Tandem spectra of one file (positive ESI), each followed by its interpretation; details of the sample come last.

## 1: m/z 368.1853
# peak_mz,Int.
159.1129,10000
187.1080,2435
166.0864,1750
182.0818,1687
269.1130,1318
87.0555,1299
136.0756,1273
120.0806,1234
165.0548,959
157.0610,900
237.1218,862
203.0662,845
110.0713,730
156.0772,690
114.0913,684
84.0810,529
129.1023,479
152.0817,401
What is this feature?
Fragments with one fitting formula: 159.1129 C7H15N2O2+, 157.0610 C6H9N2O3+, 136.0756 C8H10NO+, 120.0806 C8H10N+, 114.0913 C6H12NO+, 110.0713 C5H8N3+, 87.0555 C3H7N2O+, 84.0810 C5H10N+. Candidate ion formulas, none certain: C14H30N3O6S+, score 0.40. Retention time: 1.6 min.

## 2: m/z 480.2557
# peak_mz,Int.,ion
480.2553,10000,precursor
120.0809,1917,C8H10N+
129.1024,1188,C6H13N2O+
116.0707,905,C5H10NO2+
147.1127,843,C6H15N2O2+
181.0972,794,C9H13N2O2+
84.0810,784,C5H10N+
130.0865,758,C6H12NO2+
209.0923,738,C10H13N2O3+
462.2351,724,
112.0868,594,C5H10N3+
191.0815,527,C10H11N2O2+
348.1659,506,C15H26NO8+ (C5H12N2O2 lost)
383.2050,453,C18H29N3O6+•
255.1444,387,C10H23O7+
115.0869,356,C5H11N2O+
169.0606,332,C7H9N2O3+
158.0923,288,C6H12N3O2+
84.0445,270,C4H6NO+
344.9243,264,
421.2095,262,
365.1949,262,C18H27N3O5+•
Best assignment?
Ion formula probably C20H38N3O10+. This ion alone may not settle the call. Confidence 0.51. Retention time: 1.6 min.

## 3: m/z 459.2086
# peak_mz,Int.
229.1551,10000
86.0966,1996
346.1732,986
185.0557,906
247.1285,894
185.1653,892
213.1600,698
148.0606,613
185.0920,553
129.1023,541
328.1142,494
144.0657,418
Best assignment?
Fragments with one fitting formula: 129.1023 C6H13N2O+, 86.0966 C5H12N+. Candidate ion formulas, none certain: C19H31N4O9+, score 0.20. Retention time: 1.9 min.

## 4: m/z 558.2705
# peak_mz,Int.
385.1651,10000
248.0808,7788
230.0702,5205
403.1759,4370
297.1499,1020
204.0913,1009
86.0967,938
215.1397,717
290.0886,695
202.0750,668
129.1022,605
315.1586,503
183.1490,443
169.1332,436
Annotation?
Fragments with one fitting formula: 129.1022 C6H13N2O+, 86.0967 C5H12N+. Retention time: 1.9 min.

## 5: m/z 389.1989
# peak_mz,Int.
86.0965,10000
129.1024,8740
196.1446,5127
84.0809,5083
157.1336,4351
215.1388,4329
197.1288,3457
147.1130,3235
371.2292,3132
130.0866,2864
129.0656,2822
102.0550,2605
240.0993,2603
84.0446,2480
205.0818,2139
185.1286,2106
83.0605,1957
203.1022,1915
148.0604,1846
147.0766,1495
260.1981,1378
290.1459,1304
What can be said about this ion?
Fragments with one fitting formula: 157.1336 C8H17N2O+, 147.1130 C6H15N2O2+, 147.0766 C5H11N2O3+, 130.0866 C6H12NO2+, 129.1024 C6H13N2O+, 129.0656 C5H9N2O2+, 102.0550 C4H8NO2+, 86.0965 C5H12N+, 84.0809 C5H10N+, 84.0446 C4H6NO+, 83.0605 C4H7N2+. Retention time: 0.7 min.

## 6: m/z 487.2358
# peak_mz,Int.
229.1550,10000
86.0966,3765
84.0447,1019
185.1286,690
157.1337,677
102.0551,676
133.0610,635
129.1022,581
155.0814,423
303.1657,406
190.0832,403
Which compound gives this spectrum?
Fragments with one fitting formula: 157.1337 C8H17N2O+, 129.1022 C6H13N2O+, 102.0551 C4H8NO2+, 86.0966 C5H12N+, 84.0447 C4H6NO+. Retention time: 1.9 min.

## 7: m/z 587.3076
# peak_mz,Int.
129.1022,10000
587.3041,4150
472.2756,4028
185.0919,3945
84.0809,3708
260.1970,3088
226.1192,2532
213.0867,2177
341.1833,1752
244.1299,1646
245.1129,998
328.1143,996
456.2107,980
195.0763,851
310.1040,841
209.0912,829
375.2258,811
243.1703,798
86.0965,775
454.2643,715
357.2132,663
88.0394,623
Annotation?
Fragments with one fitting formula: 129.1022 C6H13N2O+, 88.0394 C3H6NO2+, 86.0965 C5H12N+, 84.0809 C5H10N+. Retention time: 1.7 min.

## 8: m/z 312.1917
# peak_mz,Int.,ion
215.1392,10000,C10H19N2O3+ (C5H7NO lost)
312.1921,5859,precursor
169.1339,1566,C9H17N2O+ (C6H9NO3 lost)
180.0879,1056,
199.0696,1007,
126.0550,974,C6H8NO2+ (C9H18N2O2 lost)
197.1287,899,C10H17N2O2+ (C5H9NO2 lost)
98.0600,632,C5H8NO+
116.0705,569,C5H10NO2+ (C10H16N2O2 lost)
110.0712,485,C5H8N3+
195.1125,427,C10H15N2O2+ (C5H11NO2 lost)
What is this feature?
[M+H]+ of C15H25N3O4; probably Pro-Pro-Val, CC(C)C(NC(=O)C1CCCN1C(=O)C1CCCN1)C(=O)O or a near isomer. Likely class: Polypeptides. Confidence 0.73. Retention time: 1.0 min.
Possible structures for C15H25N3O4 [M+H]+ (probability): Pro-Pro-Val, CC(C)C(NC(=O)C1CCCN1C(=O)C1CCCN1)C(=O)O 0.73 | none of these 0.27

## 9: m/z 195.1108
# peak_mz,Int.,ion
195.1128,10000,precursor
98.0601,1390,C5H8NO+ (C5H7NO lost)
84.0809,1368,C5H10N+ (C5H5NO2 lost)
86.0966,913,C5H12N+ (C5H3NO2 lost)
84.0446,677,C4H6NO+ (C6H9NO lost)
129.1022,621,C6H13N2O+ (C4H2O lost)
130.0864,441,C6H12NO2+ (C4H3N lost)
89.0599,311,
147.1128,252,
125.0710,215,C6H9N2O+ (C4H6O lost)
151.1227,102,C9H15N2+ (CO2 lost)
176.9718,88,
109.9586,86,
175.1196,74,
136.0472,71,
110.0715,66,
133.0856,63,
129.0655,60,C5H9N2O2+ (C5H6 lost)
102.0549,59,C4H8NO2+ (C6H7N lost)
85.0843,58,
Best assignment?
Ion formula probably C10H15N2O2+. Confidence 0.90. Retention time: 0.7 min.

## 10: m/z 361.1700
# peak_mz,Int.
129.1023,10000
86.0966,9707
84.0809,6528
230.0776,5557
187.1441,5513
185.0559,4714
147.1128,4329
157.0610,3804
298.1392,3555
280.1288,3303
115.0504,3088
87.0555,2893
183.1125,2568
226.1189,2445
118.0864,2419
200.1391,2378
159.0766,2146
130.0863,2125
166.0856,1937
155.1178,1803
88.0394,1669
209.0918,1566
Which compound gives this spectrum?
Fragments with one fitting formula: 159.0766 C6H11N2O3+, 157.0610 C6H9N2O3+, 147.1128 C6H15N2O2+, 130.0863 C6H12NO2+, 129.1023 C6H13N2O+, 118.0864 C5H12NO2+, 115.0504 C4H7N2O2+, 88.0394 C3H6NO2+, 87.0555 C3H7N2O+, 86.0966 C5H12N+, 84.0809 C5H10N+. Retention time: 0.6 min.

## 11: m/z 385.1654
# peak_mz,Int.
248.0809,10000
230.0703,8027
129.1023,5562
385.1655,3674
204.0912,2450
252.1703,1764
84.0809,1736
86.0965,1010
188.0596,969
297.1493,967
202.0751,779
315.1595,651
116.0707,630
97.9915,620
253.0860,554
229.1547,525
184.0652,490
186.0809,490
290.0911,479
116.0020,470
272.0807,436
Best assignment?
Fragments with one fitting formula: 129.1023 C6H13N2O+, 116.0707 C5H10NO2+, 86.0965 C5H12N+, 84.0809 C5H10N+. Retention time: 1.9 min.

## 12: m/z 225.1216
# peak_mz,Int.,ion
225.1217,10000,precursor
112.0370,2236,C3H7NNaO2+ (C6H11NO lost)
84.0809,1930,C5H10N+ (C4H8NNaO3 lost)
86.0966,1044,C5H12N+ (C4H6NNaO3 lost)
84.0445,683,C4H6NO+ (C5H12NNaO2 lost)
129.1025,629,C6H13N2O+ (C3H5NaO2 lost)
154.0843,550,C6H13NNaO2+ (C3H5NO lost)
156.0773,522,
220.0495,510,
141.1024,468,C7H13N2O+ (C2H5NaO2 lost)
197.1296,421,
110.0711,396,
197.1652,393,
207.1124,348,
156.9759,344,
155.0818,305,C7H11N2O2+ (C2H7NaO lost)
201.9738,297,
179.1180,244,
134.0965,244,C9H12N+ (H6NNaO3 lost)
193.0984,235,
Annotation?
C9H18N2NaO3+; most likely C9H18N2O3 as [M+Na]+. No structure assigned. Likely class: Carboxylic acids and derivatives. Confidence 0.83. Retention time: 0.7 min.
Possible structures for C9H18N2O3 [M+Na]+ (probability): Ala-Leu, CC(C)CC(NC(=O)C(C)N)C(=O)O 0.23 | Leu-ala, CC(C)CC(N)C(=O)NC(C)C(=O)O 0.11 | Ala-Ile, CCC(C)C(NC(=O)C(C)N)C(=O)O 0.09 | H-ile-ala-oh, CCC(C)C(N)C(=O)NC(C)C(=O)O 0.08 | none of these 0.49

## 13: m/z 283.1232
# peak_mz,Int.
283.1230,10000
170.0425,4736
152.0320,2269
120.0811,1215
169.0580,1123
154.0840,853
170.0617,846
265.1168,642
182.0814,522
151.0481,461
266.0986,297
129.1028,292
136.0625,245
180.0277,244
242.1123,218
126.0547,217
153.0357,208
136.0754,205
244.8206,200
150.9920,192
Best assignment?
Fragments with one fitting formula: 129.1028 C6H13N2O+, 120.0811 C8H10N+. Retention time: 0.8 min.

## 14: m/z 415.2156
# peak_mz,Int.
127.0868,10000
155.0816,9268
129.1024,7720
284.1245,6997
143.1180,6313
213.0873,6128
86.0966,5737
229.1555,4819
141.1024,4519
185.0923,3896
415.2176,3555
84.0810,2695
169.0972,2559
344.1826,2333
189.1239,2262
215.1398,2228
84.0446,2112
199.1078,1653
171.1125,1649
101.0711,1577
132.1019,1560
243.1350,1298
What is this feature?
Fragments with one fitting formula: 169.0972 C8H13N2O2+, 155.0816 C7H11N2O2+, 143.1180 C7H15N2O+, 141.1024 C7H13N2O+, 132.1019 C6H14NO2+, 129.1024 C6H13N2O+, 127.0868 C6H11N2O+, 101.0711 C4H9N2O+, 86.0966 C5H12N+, 84.0810 C5H10N+, 84.0446 C4H6NO+. Retention time: 1.9 min.

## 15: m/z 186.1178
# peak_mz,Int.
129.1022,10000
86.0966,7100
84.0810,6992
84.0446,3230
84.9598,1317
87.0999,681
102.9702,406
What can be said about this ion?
Unknown. Retention time: 1.7 min.

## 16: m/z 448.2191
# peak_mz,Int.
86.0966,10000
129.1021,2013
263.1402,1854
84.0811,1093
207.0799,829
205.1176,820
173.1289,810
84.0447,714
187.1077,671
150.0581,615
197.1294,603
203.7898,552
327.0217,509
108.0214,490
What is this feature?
Fragments with one fitting formula: 173.1289 C8H17N2O2+, 86.0966 C5H12N+, 84.0811 C5H10N+, 84.0447 C4H6NO+. Candidate ion formulas, none certain: C21H30N5O6+, score 0.29. Retention time: 2.1 min.

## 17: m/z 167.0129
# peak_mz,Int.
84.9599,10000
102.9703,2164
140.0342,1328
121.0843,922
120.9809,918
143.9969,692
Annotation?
Likely calcium adduct ion: CaC5H7N2O2+. Confidence 0.86. Retention time: 1.0 min.

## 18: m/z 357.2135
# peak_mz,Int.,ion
244.1293,10000,C10H18N3O4+ (C6H11NO lost)
147.0766,4736,C5H11N2O3+
357.2142,4675,precursor
84.0811,2561,C5H10N+
129.1022,1766,C6H13N2O+
183.1495,1677,C10H19N2O+ (C6H10N2O4 lost)
86.0966,1555,C5H12N+
211.1443,1234,C11H19N2O2+ (C5H10N2O3 lost)
130.0499,1082,C5H8NO3+
227.1032,1061,C10H15N2O4+ (C6H14N2O lost)
141.1020,1008,C7H13N2O+
169.0973,957,C8H13N2O2+ (C8H16N2O3 lost)
130.0864,887,C6H12NO2+
147.1129,887,C6H15N2O2+
211.1079,883,C10H15N2O3+ (C6H14N2O2 lost)
187.1075,870,C8H15N2O3+ (C8H14N2O2 lost)
225.0814,763,
173.0922,740,C7H13N2O3+ (C9H16N2O2 lost)
178.0726,500,
110.0712,479,C5H8N3+
198.0872,438,C8H12N3O3+ (C8H17NO2 lost)
102.0552,404,C4H8NO2+
Best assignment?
[M+H]+ of C16H28N4O5; a weak lead is Ile-Pro-Gln, CCC(C)C(N)C(=O)N1CCCC1C(=O)NC(CCC(N)=O)C(=O)O or something close to it. Confidence 0.52. Retention time: 0.6 min.
Possible structures for C16H28N4O5 [M+H]+ (probability): Ile-Pro-Gln, CCC(C)C(N)C(=O)N1CCCC1C(=O)NC(CCC(N)=O)C(=O)O 0.38 | Leu-Pro-Gln, CC(C)CC(N)C(=O)N1CCCC1C(=O)NC(CCC(N)=O)C(=O)O 0.20 | none of these 0.42

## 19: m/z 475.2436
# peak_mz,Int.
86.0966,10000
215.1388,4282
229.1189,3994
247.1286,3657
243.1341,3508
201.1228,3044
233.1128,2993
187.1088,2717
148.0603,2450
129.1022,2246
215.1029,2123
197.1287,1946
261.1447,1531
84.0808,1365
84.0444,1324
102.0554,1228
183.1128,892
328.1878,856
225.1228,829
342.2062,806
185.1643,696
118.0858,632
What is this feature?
Fragments with one fitting formula: 129.1022 C6H13N2O+, 118.0858 C5H12NO2+, 102.0554 C4H8NO2+, 86.0966 C5H12N+, 84.0808 C5H10N+, 84.0444 C4H6NO+. Candidate ion formulas, none certain: C25H35N2O7+, score 0.39. Retention time: 1.7 min.

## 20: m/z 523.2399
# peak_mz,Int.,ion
86.0966,10000,C5H12N+
249.1239,3809,C13H17N2O3+
120.0808,3384,C8H10N+
277.1190,3120,C14H17N2O4+
247.1296,2698,C10H19N2O5+
231.1127,2164,C13H15N2O2+
523.2394,999,precursor
129.1021,992,C6H13N2O+
259.1100,842,
211.7906,503,
84.0448,475,C4H6NO+
136.8280,457,
264.1429,424,
84.9240,418,
Identity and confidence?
Ion formula probably C24H35N4O9+. Confidence 0.60. Retention time: 2.2 min.

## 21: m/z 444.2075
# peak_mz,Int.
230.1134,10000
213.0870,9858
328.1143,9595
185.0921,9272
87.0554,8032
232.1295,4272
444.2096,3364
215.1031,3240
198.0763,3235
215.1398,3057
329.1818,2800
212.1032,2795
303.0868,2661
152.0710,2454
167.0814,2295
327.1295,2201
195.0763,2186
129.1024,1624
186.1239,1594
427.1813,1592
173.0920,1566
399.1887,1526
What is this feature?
Mass differences fit NH3 to 427.1813. Fragments with one fitting formula: 173.0920 C7H13N2O3+, 152.0710 C8H10NO2+, 129.1024 C6H13N2O+, 87.0554 C3H7N2O+. Candidate ion formulas, none certain: C18H30N5O8+, score 0.27. Retention time: 1.0 min.

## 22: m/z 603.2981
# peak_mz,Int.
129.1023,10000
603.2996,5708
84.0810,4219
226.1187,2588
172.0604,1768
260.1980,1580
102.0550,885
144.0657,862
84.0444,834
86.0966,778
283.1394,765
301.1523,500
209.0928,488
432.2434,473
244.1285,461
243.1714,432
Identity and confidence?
Fragments with one fitting formula: 144.0657 C6H10NO3+, 129.1023 C6H13N2O+, 102.0550 C4H8NO2+, 86.0966 C5H12N+, 84.0810 C5H10N+, 84.0444 C4H6NO+. Retention time: 1.8 min.

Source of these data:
Source: Bacillus subtilis
MS platform: Q Exactive
Study: Bacillus-Fungus interaction IV
Repository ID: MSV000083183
